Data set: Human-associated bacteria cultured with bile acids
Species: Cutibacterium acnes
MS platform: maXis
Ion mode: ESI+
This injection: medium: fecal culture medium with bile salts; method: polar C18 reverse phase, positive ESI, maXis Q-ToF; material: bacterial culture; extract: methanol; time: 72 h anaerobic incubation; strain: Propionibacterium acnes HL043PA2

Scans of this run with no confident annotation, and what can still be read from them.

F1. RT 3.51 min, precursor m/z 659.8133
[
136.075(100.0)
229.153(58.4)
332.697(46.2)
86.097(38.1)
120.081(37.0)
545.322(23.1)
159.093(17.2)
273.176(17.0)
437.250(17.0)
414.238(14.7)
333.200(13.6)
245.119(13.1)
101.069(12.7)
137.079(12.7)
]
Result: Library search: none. No formula scored well. Low-mass fragments fit 120.081 C8H10N+, 86.097 C5H12N+. Commonly read as 120.081 (phenylalanine immonium), 86.097 (leucine or isoleucine immonium), though other structures fit.

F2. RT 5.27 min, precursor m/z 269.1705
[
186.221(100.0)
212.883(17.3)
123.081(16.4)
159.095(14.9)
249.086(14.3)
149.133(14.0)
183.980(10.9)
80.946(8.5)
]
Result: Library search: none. No formula scored well.

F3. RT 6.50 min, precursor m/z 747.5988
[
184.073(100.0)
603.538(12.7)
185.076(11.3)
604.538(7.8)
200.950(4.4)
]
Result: Tentatively the lipid SM 36:1;O3 (C41H83N2O7P, [M+H]+). This scan alone may not settle the call. Estimated probability 0.68.
Peak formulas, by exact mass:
  184.073 = C5H15NO4P+

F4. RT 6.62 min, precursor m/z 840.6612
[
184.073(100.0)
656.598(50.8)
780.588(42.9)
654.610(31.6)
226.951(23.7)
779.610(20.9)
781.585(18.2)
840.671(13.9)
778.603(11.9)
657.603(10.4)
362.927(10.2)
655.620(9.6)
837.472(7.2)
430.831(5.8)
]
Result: Tentative composition C46H93N2NaO7P+. The selected precursor is its M+1 isotope peak. Estimated probability 0.59.

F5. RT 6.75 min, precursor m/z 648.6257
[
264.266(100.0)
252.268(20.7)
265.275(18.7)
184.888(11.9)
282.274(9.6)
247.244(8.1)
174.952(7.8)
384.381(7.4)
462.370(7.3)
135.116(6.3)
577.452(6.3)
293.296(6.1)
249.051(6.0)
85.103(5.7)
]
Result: Tentative composition C42H82NO3+.

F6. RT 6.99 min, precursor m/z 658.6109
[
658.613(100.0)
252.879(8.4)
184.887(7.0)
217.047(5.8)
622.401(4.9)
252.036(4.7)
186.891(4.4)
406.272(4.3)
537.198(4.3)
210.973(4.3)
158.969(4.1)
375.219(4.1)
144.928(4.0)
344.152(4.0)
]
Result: The ion is C41H81NNaO3+. This ion alone may not settle the call.
